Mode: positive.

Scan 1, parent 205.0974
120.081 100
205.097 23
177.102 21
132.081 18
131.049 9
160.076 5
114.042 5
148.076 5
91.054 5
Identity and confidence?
[M+H]+ of C11H12N2O2; a weak lead is O=C1CNC(=O)C(Cc2ccccc2)N1 or something close to it. Likely class: Carboxylic acids and derivatives. Elutes at 4.1 min.
Chance of each structure for C11H12N2O2 [M+H]+: O=C1CNC(=O)C(Cc2ccccc2)N1 0.58; something else 0.42
Peaks: m/z 91.054 C7H7+; m/z 120.081 C8H10N+; m/z 131.049 C9H7O+; m/z 132.081 C9H10N+; m/z 148.076 C9H10NO+; m/z 160.076 C10H10NO+; m/z 177.102 C10H13N2O+; m/z 205.097 C11H13N2O2+ (precursor)

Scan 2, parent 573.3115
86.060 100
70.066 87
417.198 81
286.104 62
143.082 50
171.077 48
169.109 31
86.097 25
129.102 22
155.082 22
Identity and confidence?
Fragments with one fitting formula: 171.077 C7H11N2O3+, 169.109 C7H13N4O+, 155.082 C7H11N2O2+, 143.082 C6H11N2O2+, 129.102 C6H13N2O+, 86.097 C5H12N+, 86.060 C4H8NO+, 70.066 C4H8N+. Candidate ion formulas, none certain: C21H45N6O12+ (score 0.08, explains 100%). Elutes at 4.1 min.

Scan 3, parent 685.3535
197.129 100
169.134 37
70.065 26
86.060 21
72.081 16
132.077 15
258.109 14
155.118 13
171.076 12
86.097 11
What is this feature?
Fragments with one fitting formula: 171.076 C7H11N2O3+, 169.134 C9H17N2O+, 155.118 C8H15N2O+, 86.097 C5H12N+, 86.060 C4H8NO+, 72.081 C4H10N+, 70.065 C4H8N+. Elutes at 4.1 min.

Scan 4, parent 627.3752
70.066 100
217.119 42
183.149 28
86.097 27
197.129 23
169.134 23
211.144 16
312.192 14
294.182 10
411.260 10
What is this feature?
[M+H]+ of C29H50N6O9; a weak lead is CCC(C)C(NC(=O)C1CCCN1C(=O)C(N)C(C)C)C(=O)NC(C(=O)N1CCCC1C(=O)NC(C(=O)O)C(C)O)C(C)O or something close to it. Likely class: Polypeptides. Elutes at 4.1 min.
Chance of each structure for C29H50N6O9 [M+H]+: CCC(C)C(NC(=O)C1CCCN1C(=O)C(N)C(C)C)C(=O)NC(C(=O)N1CCCC1C(=O)NC(C(=O)O)C(C)O)C(C)O 0.12; CC(C)CC(NC(=O)C1CCCN1C(=O)C(N)C(C)C)C(=O)NC(C(=O)N1CCCC1C(=O)NC(C(=O)O)C(C)O)C(C)O (in silico) 0.03; something else 0.85
Peaks: m/z 70.066 C4H8N+; m/z 86.097 C5H12N+; m/z 169.134 C9H17N2O+; m/z 183.149 C10H19N2O+; m/z 197.129 C10H17N2O2+; m/z 211.144 C11H19N2O2+; m/z 217.119 C9H17N2O4+; m/z 294.182 C15H24N3O3+; m/z 312.192 C15H26N3O4+

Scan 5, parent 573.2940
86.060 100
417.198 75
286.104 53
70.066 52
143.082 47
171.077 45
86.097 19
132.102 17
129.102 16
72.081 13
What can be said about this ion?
Fragments with one fitting formula: 171.077 C7H11N2O3+, 143.082 C6H11N2O2+, 132.102 C6H14NO2+, 129.102 C6H13N2O+, 86.097 C5H12N+, 86.060 C4H8NO+, 72.081 C4H10N+, 70.066 C4H8N+. Elutes at 4.1 min.

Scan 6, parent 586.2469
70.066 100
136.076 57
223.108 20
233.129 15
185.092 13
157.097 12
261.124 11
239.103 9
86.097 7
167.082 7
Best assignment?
Fragments with one fitting formula: 167.082 C8H11N2O2+, 157.097 C7H13N2O2+, 136.076 C8H10NO+, 86.097 C5H12N+, 70.066 C4H8N+. Candidate ion formulas, none certain: C22H40N3O15+ (score 0.46, explains 96%). Elutes at 4.2 min.

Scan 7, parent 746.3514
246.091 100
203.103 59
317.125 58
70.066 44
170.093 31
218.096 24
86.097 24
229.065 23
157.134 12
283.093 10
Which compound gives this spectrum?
Likely formula C30H51N9O11S ([M+H]+, ion C30H52N9O11S+). Elutes at 4.2 min.
Chance of each structure for C30H51N9O11S [M+H]+: CSCCC(NC(=O)C(N)CC(N)=O)C(=O)NC(C)C(=O)NC(CC(C)C)C(=O)NC(CC(N)=O)C(=O)N1CCCC1C(=O)NC(CO)C(=O)O (in silico) 0.13; something else 0.87
Peaks: m/z 70.066 C4H8N+; m/z 86.097 C5H12N+; m/z 157.134 C8H17N2O+; m/z 170.093 C7H12N3O2+; m/z 203.103 C8H15N2O4+

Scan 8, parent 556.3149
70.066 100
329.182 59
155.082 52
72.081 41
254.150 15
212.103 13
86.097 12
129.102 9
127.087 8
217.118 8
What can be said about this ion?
Fragments with one fitting formula: 155.082 C7H11N2O2+, 129.102 C6H13N2O+, 127.087 C6H11N2O+, 86.097 C5H12N+, 72.081 C4H10N+, 70.066 C4H8N+. Elutes at 4.2 min.

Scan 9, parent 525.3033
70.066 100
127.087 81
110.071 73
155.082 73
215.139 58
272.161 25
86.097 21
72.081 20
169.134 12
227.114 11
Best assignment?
Ion formula probably C24H41N6O7+. Elutes at 4.3 min.
Peaks: m/z 70.066 C4H8N+; m/z 72.081 C4H10N+; m/z 86.097 C5H12N+; m/z 110.071 C5H8N3+; m/z 127.087 C6H11N2O+; m/z 155.082 C7H11N2O2+; m/z 169.134 C9H17N2O+; m/z 215.139 C10H19N2O3+; m/z 227.114 C9H15N4O3+; m/z 272.161 C12H22N3O4+

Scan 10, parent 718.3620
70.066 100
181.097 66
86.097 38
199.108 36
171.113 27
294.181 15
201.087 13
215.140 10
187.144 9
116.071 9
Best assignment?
Likely formula C30H51N7O13 ([M+H]+, ion C30H52N7O13+). Elutes at 4.3 min.
Peaks: m/z 70.066 C4H8N+; m/z 86.097 C5H12N+; m/z 116.071 C5H10NO2+; m/z 171.113 C8H15N2O2+; m/z 181.097 C9H13N2O2+; m/z 187.144 C9H19N2O2+; m/z 199.108 C9H15N2O3+; m/z 201.087 C8H13N2O4+; m/z 215.140 C10H19N2O3+; m/z 294.181 C15H24N3O3+

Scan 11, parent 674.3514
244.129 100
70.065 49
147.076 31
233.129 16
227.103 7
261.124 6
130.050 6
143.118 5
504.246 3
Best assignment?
[M+H]+ of C32H47N7O9; a weak lead is CC(N)C(=O)NC(C(=O)N1CCCC1C(=O)NC(Cc1ccc(O)cc1)C(=O)N1CCCC1C(=O)NC(CCC(N)=O)C(=O)O)C(C)C or something close to it. Likely class: Carboxylic acids and derivatives. Elutes at 4.3 min.
Chance of each structure for C32H47N7O9 [M+H]+: CC(N)C(=O)NC(C(=O)N1CCCC1C(=O)NC(Cc1ccc(O)cc1)C(=O)N1CCCC1C(=O)NC(CCC(N)=O)C(=O)O)C(C)C 0.37; something else 0.63
Peaks: m/z 70.065 C4H8N+; m/z 130.050 C5H8NO3+; m/z 143.118 C7H15N2O+; m/z 147.076 C5H11N2O3+; m/z 227.103 C10H15N2O4+; m/z 233.129 C13H17N2O2+; m/z 244.129 C10H18N3O4+; m/z 261.124 C14H17N2O3+

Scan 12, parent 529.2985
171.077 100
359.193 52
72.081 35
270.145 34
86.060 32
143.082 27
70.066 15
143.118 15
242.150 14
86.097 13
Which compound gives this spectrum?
Likely formula C23H40N6O8 ([M+H]+, ion C23H41N6O8+). Likely class: Carboxylic acids and derivatives. Elutes at 4.4 min.
Peaks: m/z 70.066 C4H8N+; m/z 72.081 C4H10N+; m/z 86.060 C4H8NO+; m/z 86.097 C5H12N+; m/z 143.082 C6H11N2O2+; m/z 143.118 C7H15N2O+; m/z 171.077 C7H11N2O3+; m/z 242.150 C11H20N3O3+; m/z 270.145 C12H20N3O4+; m/z 359.193 C15H27N4O6+

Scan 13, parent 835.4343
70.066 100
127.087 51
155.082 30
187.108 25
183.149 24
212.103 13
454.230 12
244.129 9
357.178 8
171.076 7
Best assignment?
Likely formula C37H58N10O12 ([M+H]+, ion C37H59N10O12+). Elutes at 4.4 min.
Peaks: m/z 70.066 C4H8N+; m/z 127.087 C6H11N2O+; m/z 155.082 C7H11N2O2+; m/z 171.076 C7H11N2O3+; m/z 183.149 C10H19N2O+; m/z 187.108 C8H15N2O3+; m/z 212.103 C9H14N3O3+; m/z 244.129 C10H18N3O4+

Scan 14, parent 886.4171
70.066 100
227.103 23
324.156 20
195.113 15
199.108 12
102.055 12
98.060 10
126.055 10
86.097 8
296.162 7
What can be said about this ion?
Fragments with one fitting formula: 126.055 C6H8NO2+, 102.055 C4H8NO2+, 98.060 C5H8NO+, 86.097 C5H12N+, 70.066 C4H8N+. Elutes at 4.4 min.

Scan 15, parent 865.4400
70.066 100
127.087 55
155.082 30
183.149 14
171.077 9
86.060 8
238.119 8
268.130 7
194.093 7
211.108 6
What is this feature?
Fragments with one fitting formula: 171.077 C7H11N2O3+, 155.082 C7H11N2O2+, 127.087 C6H11N2O+, 86.060 C4H8NO+, 70.066 C4H8N+. Elutes at 4.4 min.

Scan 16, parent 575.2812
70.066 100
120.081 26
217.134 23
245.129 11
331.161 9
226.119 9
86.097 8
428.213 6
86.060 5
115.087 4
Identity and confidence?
[M+H]+ of C27H38N6O8; probably NC(=O)CCC(NC(=O)C1CCCN1C(=O)C1CCCN1C(=O)C(N)Cc1ccccc1)C(=O)NC(CO)C(=O)O or a near isomer. Likely class: Polypeptides. Elutes at 4.4 min.
Chance of each structure for C27H38N6O8 [M+H]+: NC(=O)CCC(NC(=O)C1CCCN1C(=O)C1CCCN1C(=O)C(N)Cc1ccccc1)C(=O)NC(CO)C(=O)O 0.73; something else 0.27
Peaks: m/z 70.066 C4H8N+; m/z 86.060 C4H8NO+; m/z 86.097 C5H12N+; m/z 115.087 C5H11N2O+; m/z 120.081 C8H10N+; m/z 217.134 C13H17N2O+; m/z 226.119 C10H16N3O3+; m/z 245.129 C14H17N2O2+; m/z 331.161 C13H23N4O6+; m/z 428.213 C18H30N5O7+

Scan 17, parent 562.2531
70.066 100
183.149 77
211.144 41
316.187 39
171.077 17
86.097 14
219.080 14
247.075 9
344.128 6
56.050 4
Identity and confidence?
Likely formula C23H39N5O9S ([M+H]+, ion C23H40N5O9S+). Likely class: Polypeptides. Elutes at 4.5 min.
Chance of each structure for C23H39N5O9S [M+H]+: CSCCC(NC(=O)C(N)CC(=O)O)C(=O)N1CCCC1C(=O)NC(CC(C)C)C(=O)NC(CO)C(=O)O (in silico) 0.11; something else 0.89
Peaks: m/z 56.050 C3H6N+; m/z 70.066 C4H8N+; m/z 86.097 C5H12N+; m/z 171.077 C7H11N2O3+; m/z 183.149 C10H19N2O+; m/z 211.144 C11H19N2O2+; m/z 316.187 C14H26N3O5+; m/z 344.128 C14H22N3O5S+

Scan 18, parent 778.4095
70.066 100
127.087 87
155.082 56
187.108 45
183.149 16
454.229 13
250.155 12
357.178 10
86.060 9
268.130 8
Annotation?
Likely formula C35H55N9O11 ([M+H]+, ion C35H56N9O11+). Likely class: Polypeptides. Elutes at 4.5 min.
Chance of each structure for C35H55N9O11 [M+H]+: CC(C)CC(NC(=O)C1CCCN1C(=O)CN)C(=O)NCC(=O)N1CCCC1C(=O)N1CC(O)CC1C(=O)NCC(=O)N1CCCC1C(=O)NC(C)C(=O)O (in silico) 0.11; something else 0.89
Peaks: m/z 70.066 C4H8N+; m/z 86.060 C4H8NO+; m/z 127.087 C6H11N2O+; m/z 155.082 C7H11N2O2+; m/z 183.149 C10H19N2O+; m/z 187.108 C8H15N2O3+; m/z 250.155 C13H20N3O2+

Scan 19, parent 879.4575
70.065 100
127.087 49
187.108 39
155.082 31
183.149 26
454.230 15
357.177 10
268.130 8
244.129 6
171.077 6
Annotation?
Ion formula probably C39H63N10O13+. Elutes at 4.5 min.
Peaks: m/z 70.065 C4H8N+; m/z 127.087 C6H11N2O+; m/z 155.082 C7H11N2O2+; m/z 171.077 C7H11N2O3+; m/z 183.149 C10H19N2O+; m/z 187.108 C8H15N2O3+; m/z 244.129 C10H18N3O4+

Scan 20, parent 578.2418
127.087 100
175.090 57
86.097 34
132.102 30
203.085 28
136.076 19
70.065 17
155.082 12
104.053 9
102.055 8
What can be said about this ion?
Fragments with one fitting formula: 155.082 C7H11N2O2+, 136.076 C8H10NO+, 132.102 C6H14NO2+, 127.087 C6H11N2O+, 102.055 C4H8NO2+, 86.097 C5H12N+, 70.065 C4H8N+. Elutes at 4.5 min.

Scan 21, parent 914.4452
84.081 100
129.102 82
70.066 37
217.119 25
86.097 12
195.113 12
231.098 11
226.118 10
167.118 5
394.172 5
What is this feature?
Fragments with one fitting formula: 167.118 C9H15N2O+, 129.102 C6H13N2O+, 86.097 C5H12N+, 84.081 C5H10N+, 70.066 C4H8N+. Elutes at 4.6 min.

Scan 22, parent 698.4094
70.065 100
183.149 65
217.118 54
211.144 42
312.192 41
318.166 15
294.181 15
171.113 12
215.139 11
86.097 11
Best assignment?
Likely formula C32H55N7O10 ([M+H]+, ion C32H56N7O10+). Elutes at 4.6 min.
Peaks: m/z 70.065 C4H8N+; m/z 86.097 C5H12N+; m/z 171.113 C8H15N2O2+; m/z 183.149 C10H19N2O+; m/z 211.144 C11H19N2O2+; m/z 215.139 C10H19N2O3+; m/z 217.118 C9H17N2O4+; m/z 294.181 C15H24N3O3+; m/z 312.192 C15H26N3O4+; m/z 318.166 C13H24N3O6+

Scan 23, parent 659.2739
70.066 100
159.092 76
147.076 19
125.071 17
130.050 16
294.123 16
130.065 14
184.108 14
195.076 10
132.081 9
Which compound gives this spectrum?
Ion formula probably C27H43N6O11S+. The call may need more than this one scan. Elutes at 4.6 min.
Peaks: m/z 70.066 C4H8N+; m/z 125.071 C6H9N2O+; m/z 130.050 C5H8NO3+; m/z 130.065 C9H8N+; m/z 132.081 C9H10N+; m/z 147.076 C5H11N2O3+; m/z 159.092 C10H11N2+; m/z 184.108 C8H14N3O2+; m/z 195.076 C9H11N2O3+

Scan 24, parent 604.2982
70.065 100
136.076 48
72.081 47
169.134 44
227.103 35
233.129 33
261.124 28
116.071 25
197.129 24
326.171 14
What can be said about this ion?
[M+H]+ of C29H41N5O9; a weak lead is beta-casochemotide-1, CC(C)C(NC(=O)C1CCCN1C(=O)C(N)Cc1ccc(O)cc1)C(=O)NC(CCC(=O)O)C(=O)N1CCCC1C(=O)O or something close to it. Likely class: Polypeptides. Elutes at 4.6 min.
Chance of each structure for C29H41N5O9 [M+H]+: beta-casochemotide-1, CC(C)C(NC(=O)C1CCCN1C(=O)C(N)Cc1ccc(O)cc1)C(=O)NC(CCC(=O)O)C(=O)N1CCCC1C(=O)O 0.50; something else 0.50
Peaks: m/z 70.065 C4H8N+; m/z 72.081 C4H10N+; m/z 116.071 C5H10NO2+; m/z 136.076 C8H10NO+; m/z 169.134 C9H17N2O+; m/z 197.129 C10H17N2O2+; m/z 227.103 C10H15N2O4+; m/z 233.129 C13H17N2O2+; m/z 261.124 C14H17N2O3+; m/z 326.171 C15H24N3O5+

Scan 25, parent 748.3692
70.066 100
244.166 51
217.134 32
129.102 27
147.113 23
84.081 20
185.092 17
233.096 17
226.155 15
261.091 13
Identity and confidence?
[M+H]+ of C35H53N7O9S; probably CSCCC(NC(=O)C(N)CCC(=O)O)C(=O)N1CCCC1C(=O)NC(Cc1ccccc1)C(=O)N1CCCC1C(=O)NC(CCCCN)C(=O)O or a near isomer. Likely class: Polypeptides. Elutes at 4.6 min.
Chance of each structure for C35H53N7O9S [M+H]+: CSCCC(NC(=O)C(N)CCC(=O)O)C(=O)N1CCCC1C(=O)NC(Cc1ccccc1)C(=O)N1CCCC1C(=O)NC(CCCCN)C(=O)O 0.78; something else 0.22
Peaks: m/z 70.066 C4H8N+; m/z 84.081 C5H10N+; m/z 129.102 C6H13N2O+; m/z 147.113 C6H15N2O2+; m/z 185.092 C8H13N2O3+; m/z 217.134 C13H17N2O+; m/z 226.155 C11H20N3O2+; m/z 244.166 C11H22N3O3+

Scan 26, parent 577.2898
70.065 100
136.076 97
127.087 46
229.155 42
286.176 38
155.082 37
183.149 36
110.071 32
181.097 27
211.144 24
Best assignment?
Ion formula probably C27H39N6O8+. The selected precursor is its M+2 isotope peak. Elutes at 4.6 min.

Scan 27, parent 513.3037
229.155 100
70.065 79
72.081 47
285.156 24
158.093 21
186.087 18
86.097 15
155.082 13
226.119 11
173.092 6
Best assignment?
Ion formula probably C23H41N6O7+. Elutes at 4.7 min.
Peaks: m/z 70.065 C4H8N+; m/z 72.081 C4H10N+; m/z 86.097 C5H12N+; m/z 155.082 C7H11N2O2+; m/z 158.093 C6H12N3O2+; m/z 173.092 C7H13N2O3+; m/z 186.087 C7H12N3O3+; m/z 226.119 C10H16N3O3+; m/z 229.155 C11H21N2O3+; m/z 285.156 C12H21N4O4+

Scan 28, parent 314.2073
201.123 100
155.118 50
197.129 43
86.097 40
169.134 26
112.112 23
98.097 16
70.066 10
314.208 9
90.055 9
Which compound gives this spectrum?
Likely formula C15H27N3O4 ([M+H]+, ion C15H28N3O4+). Likely class: Carboxylic acids and derivatives. Elutes at 4.7 min.
Peaks: m/z 70.066 C4H8N+; m/z 86.097 C5H12N+; m/z 90.055 C3H8NO2+; m/z 98.097 C6H12N+; m/z 112.112 C7H14N+; m/z 155.118 C8H15N2O+; m/z 169.134 C9H17N2O+; m/z 197.129 C10H17N2O2+; m/z 201.123 C9H17N2O3+; m/z 314.208 C15H28N3O4+ (precursor)

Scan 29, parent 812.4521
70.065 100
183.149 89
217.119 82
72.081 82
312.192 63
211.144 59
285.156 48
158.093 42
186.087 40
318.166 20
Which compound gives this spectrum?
Ion formula probably C36H62N9O12+. Elutes at 4.7 min.
Peaks: m/z 70.065 C4H8N+; m/z 72.081 C4H10N+; m/z 158.093 C6H12N3O2+; m/z 183.149 C10H19N2O+; m/z 186.087 C7H12N3O3+; m/z 211.144 C11H19N2O2+; m/z 217.119 C9H17N2O4+; m/z 285.156 C12H21N4O4+; m/z 312.192 C15H26N3O4+; m/z 318.166 C13H24N3O6+

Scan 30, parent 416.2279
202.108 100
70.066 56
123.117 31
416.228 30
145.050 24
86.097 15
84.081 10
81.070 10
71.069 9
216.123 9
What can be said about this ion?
Likely formula C20H33NO8 ([M+H]+, ion C20H34NO8+). Elutes at 4.7 min.
Chance of each structure for C20H33NO8 [M+H]+: COC(=O)CCC(=O)OC1CC(C)(C)N(CCOC(=O)CCC(=O)O)C(C)(C)C1 (in silico) 0.18; something else 0.82
Peaks: m/z 70.066 C4H8N+; m/z 81.070 C6H9+; m/z 84.081 C5H10N+; m/z 86.097 C5H12N+; m/z 123.117 C9H15+; m/z 145.050 C6H9O4+; m/z 202.108 C9H16NO4+; m/z 216.123 C10H18NO4+; m/z 416.228 C20H34NO8+ (precursor)

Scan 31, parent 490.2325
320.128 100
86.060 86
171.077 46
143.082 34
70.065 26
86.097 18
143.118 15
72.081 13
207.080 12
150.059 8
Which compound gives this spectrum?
Ion formula probably C20H36N5O7S+. Elutes at 4.7 min.
Peaks: m/z 70.065 C4H8N+; m/z 72.081 C4H10N+; m/z 86.060 C4H8NO+; m/z 86.097 C5H12N+; m/z 143.082 C6H11N2O2+; m/z 143.118 C7H15N2O+; m/z 150.059 C5H12NO2S+; m/z 171.077 C7H11N2O3+; m/z 320.128 C12H22N3O5S+

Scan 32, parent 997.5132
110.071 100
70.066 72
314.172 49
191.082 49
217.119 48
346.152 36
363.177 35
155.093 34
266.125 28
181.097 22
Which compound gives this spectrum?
Likely formula C46H68N12O13 ([M+H]+, ion C46H69N12O13+). Elutes at 4.7 min.
Peaks: m/z 70.066 C4H8N+; m/z 110.071 C5H8N3+; m/z 155.093 C6H11N4O+; m/z 181.097 C9H13N2O2+; m/z 191.082 C10H11N2O2+; m/z 217.119 C9H17N2O4+; m/z 266.125 C11H16N5O3+

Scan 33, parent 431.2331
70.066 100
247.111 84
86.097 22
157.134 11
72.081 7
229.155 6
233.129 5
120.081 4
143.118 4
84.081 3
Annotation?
[M+H]+ of C19H34N4O5S; a weak lead is CSCCC(NC(=O)C1CCCN1C(=O)C(CC(C)C)NC(=O)C(C)N)C(=O)O or something close to it. Likely class: Polypeptides. Elutes at 4.7 min.
Chance of each structure for C19H34N4O5S [M+H]+: CCC(C)C(NC(=O)C(C)N)C(=O)N1CCCC1C(=O)NC(CCSC)C(=O)O 0.26; CSCCC(NC(=O)C1CCCN1C(=O)C(CC(C)C)NC(=O)C(C)N)C(=O)O 0.16; something else 0.58
Peaks: m/z 70.066 C4H8N+; m/z 72.081 C4H10N+; m/z 86.097 C5H12N+; m/z 120.081 C8H10N+; m/z 157.134 C8H17N2O+; m/z 229.155 C11H21N2O3+; m/z 233.129 C13H17N2O2+; m/z 247.111 C10H19N2O3S+

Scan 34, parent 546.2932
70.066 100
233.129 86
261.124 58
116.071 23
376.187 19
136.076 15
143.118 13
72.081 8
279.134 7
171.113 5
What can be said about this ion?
[M+H]+ of C27H39N5O7; a weak lead is CC(N)C(=O)NC(C(=O)N1CCCC1C(=O)NC(Cc1ccc(O)cc1)C(=O)N1CCCC1C(=O)O)C(C)C or something close to it. Likely class: Polypeptides. Elutes at 4.8 min.
Chance of each structure for C27H39N5O7 [M+H]+: CC(N)C(=O)NC(C(=O)N1CCCC1C(=O)NC(Cc1ccc(O)cc1)C(=O)N1CCCC1C(=O)O)C(C)C 0.58; something else 0.42
Peaks: m/z 70.066 C4H8N+; m/z 72.081 C4H10N+; m/z 116.071 C5H10NO2+; m/z 136.076 C8H10NO+; m/z 143.118 C7H15N2O+; m/z 171.113 C8H15N2O2+; m/z 233.129 C13H17N2O2+; m/z 261.124 C14H17N2O3+; m/z 279.134 C14H19N2O4+; m/z 376.187 C19H26N3O5+

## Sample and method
Acquired on: Q Exactive
Study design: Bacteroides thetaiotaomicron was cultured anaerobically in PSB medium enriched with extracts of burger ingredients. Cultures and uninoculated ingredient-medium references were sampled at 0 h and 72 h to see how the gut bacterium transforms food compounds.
Treatment: no food extract (control)
Time: 72 h
Method: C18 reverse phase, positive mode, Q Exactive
Run type: medium control
Extract: C18 SPE, methanol-water (1:1)
Medium: PSB
Study: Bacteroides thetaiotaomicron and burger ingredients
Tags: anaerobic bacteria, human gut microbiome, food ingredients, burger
